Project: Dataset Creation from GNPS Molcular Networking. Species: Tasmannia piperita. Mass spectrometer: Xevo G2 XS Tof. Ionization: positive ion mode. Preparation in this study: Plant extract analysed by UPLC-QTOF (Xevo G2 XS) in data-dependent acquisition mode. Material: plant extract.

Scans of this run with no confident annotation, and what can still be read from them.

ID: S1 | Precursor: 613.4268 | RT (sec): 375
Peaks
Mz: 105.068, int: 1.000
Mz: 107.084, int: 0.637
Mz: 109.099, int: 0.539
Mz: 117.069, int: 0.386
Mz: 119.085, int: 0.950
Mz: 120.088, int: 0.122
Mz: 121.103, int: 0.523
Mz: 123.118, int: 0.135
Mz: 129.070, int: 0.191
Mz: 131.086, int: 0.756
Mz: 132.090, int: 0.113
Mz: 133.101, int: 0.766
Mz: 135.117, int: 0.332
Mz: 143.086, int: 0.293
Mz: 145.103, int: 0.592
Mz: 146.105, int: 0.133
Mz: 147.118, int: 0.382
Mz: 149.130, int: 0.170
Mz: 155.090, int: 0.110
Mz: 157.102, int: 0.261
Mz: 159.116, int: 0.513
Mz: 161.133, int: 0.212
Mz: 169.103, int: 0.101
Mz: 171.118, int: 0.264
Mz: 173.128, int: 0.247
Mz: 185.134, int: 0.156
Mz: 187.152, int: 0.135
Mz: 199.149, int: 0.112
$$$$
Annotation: Low-mass fragments fit 171.118 C13H15+, 161.133 C12H17+, 157.102 C12H13+, 143.086 C11H11+, 135.117 C10H15+, 133.101 C10H13+, 131.086 C10H11+, 123.118 C9H15+, 119.085 C9H11+.

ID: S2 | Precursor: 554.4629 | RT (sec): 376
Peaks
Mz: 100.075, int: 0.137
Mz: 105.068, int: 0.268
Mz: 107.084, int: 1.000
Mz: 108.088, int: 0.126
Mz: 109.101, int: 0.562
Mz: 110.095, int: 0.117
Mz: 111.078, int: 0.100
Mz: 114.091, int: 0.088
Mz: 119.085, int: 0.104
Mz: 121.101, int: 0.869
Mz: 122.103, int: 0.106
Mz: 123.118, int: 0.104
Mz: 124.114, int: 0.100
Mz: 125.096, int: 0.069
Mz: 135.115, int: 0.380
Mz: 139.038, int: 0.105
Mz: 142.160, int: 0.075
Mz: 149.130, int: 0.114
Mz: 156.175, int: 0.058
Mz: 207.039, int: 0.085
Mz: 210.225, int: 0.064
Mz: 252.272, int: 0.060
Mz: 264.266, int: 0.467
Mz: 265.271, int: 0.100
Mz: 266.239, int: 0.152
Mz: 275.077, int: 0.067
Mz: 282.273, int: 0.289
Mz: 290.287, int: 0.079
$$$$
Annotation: Low-mass fragments fit 156.175 C10H22N+, 123.118 C9H15+, 121.101 C9H13+, 119.085 C9H11+.

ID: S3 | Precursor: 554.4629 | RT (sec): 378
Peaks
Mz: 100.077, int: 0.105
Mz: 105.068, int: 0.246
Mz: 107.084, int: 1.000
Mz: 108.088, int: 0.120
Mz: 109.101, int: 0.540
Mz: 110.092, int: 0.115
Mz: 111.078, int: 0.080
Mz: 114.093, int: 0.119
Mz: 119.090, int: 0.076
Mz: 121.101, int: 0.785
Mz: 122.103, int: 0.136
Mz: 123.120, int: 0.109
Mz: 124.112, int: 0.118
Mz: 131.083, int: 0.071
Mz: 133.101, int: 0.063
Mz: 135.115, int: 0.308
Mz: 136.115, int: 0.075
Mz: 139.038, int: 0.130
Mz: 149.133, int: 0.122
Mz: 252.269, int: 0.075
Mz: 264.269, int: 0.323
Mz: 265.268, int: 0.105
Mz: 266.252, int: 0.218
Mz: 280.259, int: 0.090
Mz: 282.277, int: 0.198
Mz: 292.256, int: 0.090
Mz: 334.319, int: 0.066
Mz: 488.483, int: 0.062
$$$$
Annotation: Low-mass fragments fit 149.133 C11H17+, 133.101 C10H13+, 121.101 C9H13+, 100.077 C5H10NO+.

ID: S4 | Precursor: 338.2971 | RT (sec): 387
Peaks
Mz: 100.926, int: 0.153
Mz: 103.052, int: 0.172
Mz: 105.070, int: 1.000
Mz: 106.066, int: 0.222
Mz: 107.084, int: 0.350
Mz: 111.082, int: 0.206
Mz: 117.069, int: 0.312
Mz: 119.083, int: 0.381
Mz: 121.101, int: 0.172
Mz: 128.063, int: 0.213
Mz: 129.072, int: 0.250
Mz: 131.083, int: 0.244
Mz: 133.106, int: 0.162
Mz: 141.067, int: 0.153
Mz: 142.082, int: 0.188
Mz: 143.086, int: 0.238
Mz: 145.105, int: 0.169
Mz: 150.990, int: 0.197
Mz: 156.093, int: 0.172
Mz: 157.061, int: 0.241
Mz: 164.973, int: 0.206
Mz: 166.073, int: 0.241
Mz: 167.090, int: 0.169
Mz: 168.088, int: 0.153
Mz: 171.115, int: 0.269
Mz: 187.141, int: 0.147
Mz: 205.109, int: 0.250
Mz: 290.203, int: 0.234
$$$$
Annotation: Low-mass fragments fit 121.101 C9H13+, 106.066 C7H8N+, 105.070 C8H9+.

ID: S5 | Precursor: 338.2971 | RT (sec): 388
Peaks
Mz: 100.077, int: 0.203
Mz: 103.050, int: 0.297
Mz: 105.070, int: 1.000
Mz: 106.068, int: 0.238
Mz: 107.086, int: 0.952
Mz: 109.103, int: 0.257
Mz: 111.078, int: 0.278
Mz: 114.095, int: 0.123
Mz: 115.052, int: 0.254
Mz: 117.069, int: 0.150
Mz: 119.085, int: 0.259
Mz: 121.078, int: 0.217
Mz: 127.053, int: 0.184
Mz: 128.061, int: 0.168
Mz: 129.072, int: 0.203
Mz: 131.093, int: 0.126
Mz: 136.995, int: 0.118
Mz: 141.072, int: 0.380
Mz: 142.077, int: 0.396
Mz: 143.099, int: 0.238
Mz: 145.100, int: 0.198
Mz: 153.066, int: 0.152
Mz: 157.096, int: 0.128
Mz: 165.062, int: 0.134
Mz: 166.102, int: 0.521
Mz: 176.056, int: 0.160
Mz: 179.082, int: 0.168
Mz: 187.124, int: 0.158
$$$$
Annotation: Low-mass fragments fit 119.085 C9H11+, 107.086 C8H11+, 105.070 C8H9+, 103.050 C3H7N2O2+, 100.077 C5H10NO+.

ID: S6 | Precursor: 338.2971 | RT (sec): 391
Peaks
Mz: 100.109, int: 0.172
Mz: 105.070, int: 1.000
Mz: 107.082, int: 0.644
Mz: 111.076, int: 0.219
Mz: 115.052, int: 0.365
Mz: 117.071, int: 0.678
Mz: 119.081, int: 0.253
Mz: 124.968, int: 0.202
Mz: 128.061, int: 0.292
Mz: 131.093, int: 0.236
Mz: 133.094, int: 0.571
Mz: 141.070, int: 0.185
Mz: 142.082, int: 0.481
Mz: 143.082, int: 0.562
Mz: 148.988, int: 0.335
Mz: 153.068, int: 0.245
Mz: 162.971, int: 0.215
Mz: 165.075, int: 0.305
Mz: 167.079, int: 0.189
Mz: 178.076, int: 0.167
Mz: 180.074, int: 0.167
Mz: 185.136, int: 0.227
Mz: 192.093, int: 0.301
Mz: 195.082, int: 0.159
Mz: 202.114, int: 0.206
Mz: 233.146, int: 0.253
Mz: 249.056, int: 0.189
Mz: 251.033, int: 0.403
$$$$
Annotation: Low-mass fragments fit 119.081 C4H11N2O2+, 105.070 C8H9+.

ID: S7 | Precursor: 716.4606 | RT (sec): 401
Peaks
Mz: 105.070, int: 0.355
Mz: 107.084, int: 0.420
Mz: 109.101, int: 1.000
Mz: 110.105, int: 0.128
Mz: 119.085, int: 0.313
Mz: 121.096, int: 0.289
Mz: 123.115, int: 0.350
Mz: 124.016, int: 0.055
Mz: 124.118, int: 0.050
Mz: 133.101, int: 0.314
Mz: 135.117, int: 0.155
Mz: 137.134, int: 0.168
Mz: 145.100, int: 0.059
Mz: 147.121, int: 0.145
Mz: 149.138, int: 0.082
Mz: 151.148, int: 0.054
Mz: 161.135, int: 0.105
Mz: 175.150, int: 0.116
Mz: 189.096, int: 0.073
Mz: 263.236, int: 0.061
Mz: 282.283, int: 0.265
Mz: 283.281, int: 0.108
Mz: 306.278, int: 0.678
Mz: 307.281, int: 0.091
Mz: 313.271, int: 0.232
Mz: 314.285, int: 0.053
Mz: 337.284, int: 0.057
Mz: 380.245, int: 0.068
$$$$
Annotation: Low-mass fragments fit 151.148 C11H19+, 135.117 C10H15+, 133.101 C10H13+, 121.096 C4H13N2O2+, 119.085 C9H11+, 105.070 C8H9+.

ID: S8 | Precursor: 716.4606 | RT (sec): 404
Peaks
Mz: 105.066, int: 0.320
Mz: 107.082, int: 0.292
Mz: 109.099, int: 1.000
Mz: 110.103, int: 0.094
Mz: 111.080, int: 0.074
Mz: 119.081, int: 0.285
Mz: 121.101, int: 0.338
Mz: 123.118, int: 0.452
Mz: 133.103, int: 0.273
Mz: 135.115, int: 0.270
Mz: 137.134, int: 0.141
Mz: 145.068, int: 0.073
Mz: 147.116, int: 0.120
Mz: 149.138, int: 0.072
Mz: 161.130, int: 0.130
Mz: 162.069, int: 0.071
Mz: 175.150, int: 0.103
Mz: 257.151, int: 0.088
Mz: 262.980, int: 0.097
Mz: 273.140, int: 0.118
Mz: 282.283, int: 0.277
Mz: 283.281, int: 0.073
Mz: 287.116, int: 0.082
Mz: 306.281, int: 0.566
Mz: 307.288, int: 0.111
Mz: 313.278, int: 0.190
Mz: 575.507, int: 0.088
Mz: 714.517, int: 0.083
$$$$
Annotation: Low-mass fragments fit 123.118 C9H15+, 121.101 C9H13+, 119.081 C4H11N2O2+.

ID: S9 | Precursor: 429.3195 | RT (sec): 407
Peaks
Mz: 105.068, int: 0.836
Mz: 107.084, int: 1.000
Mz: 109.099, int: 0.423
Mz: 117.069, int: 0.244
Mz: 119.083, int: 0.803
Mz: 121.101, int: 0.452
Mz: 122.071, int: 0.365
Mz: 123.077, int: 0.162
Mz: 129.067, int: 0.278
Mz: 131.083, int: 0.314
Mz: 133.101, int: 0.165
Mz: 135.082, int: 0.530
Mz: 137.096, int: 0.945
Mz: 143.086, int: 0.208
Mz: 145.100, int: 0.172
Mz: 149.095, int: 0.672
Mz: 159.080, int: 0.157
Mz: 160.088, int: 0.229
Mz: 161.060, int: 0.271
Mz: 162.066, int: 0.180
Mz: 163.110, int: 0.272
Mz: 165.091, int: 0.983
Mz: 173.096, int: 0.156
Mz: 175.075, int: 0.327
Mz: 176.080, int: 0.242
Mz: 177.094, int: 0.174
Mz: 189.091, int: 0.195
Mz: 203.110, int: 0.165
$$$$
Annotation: Tentative composition C24H45O6+.
Peak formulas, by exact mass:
- 189.091: C12H13O2+
- 175.075: C11H11O2+
- 173.096: C12H13O+
- 165.091: C10H13O2+
- 161.060: C10H9O2+
- 159.080: C11H11O+
- 149.095: C10H13O+
- 145.100: C11H13+
- 143.086: C11H11+
- 137.096: C9H13O+
- 135.082: C9H11O+
- 133.101: C10H13+
- 121.101: C9H13+
- 117.069: C9H9+
- 107.084: C8H11+

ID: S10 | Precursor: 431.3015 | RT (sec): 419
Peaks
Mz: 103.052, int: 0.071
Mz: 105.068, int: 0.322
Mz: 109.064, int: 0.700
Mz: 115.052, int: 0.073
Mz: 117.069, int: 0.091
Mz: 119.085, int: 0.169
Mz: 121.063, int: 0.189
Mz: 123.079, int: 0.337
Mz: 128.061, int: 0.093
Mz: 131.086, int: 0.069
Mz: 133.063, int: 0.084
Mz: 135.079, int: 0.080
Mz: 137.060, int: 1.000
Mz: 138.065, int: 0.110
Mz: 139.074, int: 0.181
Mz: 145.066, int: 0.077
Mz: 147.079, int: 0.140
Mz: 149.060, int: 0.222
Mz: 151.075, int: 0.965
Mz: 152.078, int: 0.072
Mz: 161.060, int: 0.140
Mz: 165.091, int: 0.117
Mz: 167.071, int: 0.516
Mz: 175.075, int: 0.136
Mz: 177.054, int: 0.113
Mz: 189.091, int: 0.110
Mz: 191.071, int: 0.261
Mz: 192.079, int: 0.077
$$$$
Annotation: Low-mass fragments fit 131.086 C10H11+, 119.085 C9H11+.

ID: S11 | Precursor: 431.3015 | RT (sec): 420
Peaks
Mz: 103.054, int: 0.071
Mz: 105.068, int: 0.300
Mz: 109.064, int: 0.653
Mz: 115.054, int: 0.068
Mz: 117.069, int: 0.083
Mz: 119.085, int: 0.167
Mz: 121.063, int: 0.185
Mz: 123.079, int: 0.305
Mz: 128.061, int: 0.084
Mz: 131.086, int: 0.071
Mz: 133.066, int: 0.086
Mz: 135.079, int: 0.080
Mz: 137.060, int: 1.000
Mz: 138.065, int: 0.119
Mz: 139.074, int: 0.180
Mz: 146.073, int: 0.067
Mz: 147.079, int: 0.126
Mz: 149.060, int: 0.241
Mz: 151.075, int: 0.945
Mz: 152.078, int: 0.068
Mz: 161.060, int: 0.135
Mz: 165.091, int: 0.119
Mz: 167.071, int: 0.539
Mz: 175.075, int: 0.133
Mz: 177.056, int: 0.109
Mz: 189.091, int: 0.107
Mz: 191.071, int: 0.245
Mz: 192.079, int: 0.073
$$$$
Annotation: Low-mass fragments fit 131.086 C10H11+, 119.085 C9H11+, 115.054 C9H7+.

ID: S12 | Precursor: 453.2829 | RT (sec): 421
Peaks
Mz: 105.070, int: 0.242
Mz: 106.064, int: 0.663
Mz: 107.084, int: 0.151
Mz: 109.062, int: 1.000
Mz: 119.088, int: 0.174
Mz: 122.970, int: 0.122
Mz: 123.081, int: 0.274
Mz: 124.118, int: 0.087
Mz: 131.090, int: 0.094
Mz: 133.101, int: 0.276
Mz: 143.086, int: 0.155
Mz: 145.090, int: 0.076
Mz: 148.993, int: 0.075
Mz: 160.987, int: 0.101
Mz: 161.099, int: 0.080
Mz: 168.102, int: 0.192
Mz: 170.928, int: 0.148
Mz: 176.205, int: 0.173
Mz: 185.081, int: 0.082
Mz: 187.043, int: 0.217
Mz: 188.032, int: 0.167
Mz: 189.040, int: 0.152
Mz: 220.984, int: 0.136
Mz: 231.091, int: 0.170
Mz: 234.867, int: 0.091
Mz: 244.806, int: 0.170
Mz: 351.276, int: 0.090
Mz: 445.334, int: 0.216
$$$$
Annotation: Low-mass fragments fit 143.086 C11H11+, 133.101 C10H13+, 123.081 C8H11O+, 105.070 C8H9+.

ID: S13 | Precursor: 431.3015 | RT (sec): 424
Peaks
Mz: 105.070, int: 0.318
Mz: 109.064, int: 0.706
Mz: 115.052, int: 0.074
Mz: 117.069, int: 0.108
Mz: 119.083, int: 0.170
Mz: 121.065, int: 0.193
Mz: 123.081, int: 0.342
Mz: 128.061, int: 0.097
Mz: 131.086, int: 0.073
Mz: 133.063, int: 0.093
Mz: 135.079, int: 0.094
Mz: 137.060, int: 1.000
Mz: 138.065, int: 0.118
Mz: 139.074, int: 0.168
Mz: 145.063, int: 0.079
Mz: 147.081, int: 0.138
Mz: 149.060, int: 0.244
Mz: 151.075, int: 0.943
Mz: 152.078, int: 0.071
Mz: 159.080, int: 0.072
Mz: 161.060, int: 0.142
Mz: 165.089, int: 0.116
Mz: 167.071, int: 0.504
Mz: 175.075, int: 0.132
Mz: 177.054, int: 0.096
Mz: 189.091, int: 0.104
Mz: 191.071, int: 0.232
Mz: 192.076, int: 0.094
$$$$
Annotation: Low-mass fragments fit 131.086 C10H11+, 123.081 C8H11O+, 105.070 C8H9+.

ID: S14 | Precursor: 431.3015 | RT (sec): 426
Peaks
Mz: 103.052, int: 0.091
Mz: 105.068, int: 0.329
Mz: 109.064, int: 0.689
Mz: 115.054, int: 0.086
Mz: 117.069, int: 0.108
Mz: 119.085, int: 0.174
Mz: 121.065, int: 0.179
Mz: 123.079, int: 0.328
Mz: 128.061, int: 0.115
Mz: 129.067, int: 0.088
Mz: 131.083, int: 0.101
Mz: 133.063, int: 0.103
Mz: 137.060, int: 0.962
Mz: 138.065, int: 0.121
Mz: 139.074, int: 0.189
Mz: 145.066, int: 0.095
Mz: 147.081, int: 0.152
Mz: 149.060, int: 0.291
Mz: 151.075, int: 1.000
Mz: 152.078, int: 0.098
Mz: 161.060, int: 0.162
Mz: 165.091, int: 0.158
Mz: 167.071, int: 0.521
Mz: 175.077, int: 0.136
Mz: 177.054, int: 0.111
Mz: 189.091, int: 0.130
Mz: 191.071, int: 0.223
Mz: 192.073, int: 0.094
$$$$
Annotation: Low-mass fragments fit 119.085 C9H11+, 115.054 C9H7+.

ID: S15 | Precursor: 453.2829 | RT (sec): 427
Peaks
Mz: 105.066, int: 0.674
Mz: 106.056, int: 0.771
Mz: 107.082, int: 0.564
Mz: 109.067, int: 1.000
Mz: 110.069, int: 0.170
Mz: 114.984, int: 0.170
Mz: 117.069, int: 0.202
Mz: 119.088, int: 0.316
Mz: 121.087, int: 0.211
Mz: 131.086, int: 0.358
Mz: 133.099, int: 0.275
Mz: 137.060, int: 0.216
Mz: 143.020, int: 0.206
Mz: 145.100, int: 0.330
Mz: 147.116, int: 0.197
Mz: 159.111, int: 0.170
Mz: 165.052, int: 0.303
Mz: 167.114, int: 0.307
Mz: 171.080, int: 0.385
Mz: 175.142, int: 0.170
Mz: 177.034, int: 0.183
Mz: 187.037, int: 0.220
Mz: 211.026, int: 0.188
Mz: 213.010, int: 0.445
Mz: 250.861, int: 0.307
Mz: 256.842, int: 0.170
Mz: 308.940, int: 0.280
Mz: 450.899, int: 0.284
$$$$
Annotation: Low-mass fragments fit 131.086 C10H11+.

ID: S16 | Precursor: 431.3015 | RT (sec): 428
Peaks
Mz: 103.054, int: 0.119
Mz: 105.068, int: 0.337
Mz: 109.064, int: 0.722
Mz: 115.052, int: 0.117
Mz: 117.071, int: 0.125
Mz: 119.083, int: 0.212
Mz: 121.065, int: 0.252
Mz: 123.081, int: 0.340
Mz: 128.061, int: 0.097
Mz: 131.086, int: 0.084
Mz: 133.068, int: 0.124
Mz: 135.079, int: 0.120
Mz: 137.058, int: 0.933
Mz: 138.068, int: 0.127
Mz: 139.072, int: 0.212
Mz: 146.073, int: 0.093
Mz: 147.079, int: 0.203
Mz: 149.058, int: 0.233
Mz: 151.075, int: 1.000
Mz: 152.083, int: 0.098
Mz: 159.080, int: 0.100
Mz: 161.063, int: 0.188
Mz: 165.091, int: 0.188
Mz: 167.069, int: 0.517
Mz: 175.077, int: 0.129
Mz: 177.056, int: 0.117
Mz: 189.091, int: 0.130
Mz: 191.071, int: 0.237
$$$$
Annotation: Low-mass fragments fit 131.086 C10H11+, 123.081 C8H11O+.

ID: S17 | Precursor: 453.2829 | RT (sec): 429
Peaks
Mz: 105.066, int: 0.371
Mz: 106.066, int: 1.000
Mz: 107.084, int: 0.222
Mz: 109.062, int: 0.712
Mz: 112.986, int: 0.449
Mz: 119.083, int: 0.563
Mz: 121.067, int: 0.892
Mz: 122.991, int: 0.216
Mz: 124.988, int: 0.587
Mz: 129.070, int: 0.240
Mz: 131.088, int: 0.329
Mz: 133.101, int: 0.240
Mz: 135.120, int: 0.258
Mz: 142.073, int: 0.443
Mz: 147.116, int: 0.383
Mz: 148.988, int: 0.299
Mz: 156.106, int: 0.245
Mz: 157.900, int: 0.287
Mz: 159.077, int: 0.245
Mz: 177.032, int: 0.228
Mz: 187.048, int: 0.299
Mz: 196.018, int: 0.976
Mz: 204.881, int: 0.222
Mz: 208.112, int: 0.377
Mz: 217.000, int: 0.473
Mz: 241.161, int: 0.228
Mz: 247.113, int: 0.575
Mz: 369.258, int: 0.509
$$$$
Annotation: Low-mass fragments fit 133.101 C10H13+, 106.066 C7H8N+.

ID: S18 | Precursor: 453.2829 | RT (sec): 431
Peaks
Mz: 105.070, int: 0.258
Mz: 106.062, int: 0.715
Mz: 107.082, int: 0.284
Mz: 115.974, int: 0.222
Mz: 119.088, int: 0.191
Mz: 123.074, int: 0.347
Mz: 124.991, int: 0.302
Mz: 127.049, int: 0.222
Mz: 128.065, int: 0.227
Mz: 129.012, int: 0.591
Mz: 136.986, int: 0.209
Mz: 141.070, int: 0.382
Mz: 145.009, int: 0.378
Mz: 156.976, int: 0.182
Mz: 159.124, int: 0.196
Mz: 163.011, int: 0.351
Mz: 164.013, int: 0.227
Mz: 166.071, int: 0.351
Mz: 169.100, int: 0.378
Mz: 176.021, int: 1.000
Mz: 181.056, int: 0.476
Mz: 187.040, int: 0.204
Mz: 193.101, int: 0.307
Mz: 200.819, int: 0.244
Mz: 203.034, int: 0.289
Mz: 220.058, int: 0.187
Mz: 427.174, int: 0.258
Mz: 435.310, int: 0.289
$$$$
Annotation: Low-mass fragments fit 141.070 C11H9+, 105.070 C8H9+.

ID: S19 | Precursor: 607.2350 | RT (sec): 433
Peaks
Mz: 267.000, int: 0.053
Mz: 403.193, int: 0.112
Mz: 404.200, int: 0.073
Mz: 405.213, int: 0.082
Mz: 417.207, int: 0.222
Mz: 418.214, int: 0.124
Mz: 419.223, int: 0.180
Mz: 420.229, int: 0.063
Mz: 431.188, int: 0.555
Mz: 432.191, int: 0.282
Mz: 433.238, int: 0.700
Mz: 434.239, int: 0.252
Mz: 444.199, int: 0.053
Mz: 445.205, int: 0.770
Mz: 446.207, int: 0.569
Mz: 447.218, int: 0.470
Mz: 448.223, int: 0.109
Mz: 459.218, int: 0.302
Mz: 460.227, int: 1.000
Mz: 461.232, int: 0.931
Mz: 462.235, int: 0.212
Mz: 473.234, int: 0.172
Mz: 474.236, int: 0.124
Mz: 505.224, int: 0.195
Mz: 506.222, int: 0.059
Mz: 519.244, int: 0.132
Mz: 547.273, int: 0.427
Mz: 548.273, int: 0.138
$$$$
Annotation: Ranked ion formulas (unconfirmed): C34H41O6P2+, score 0.30.
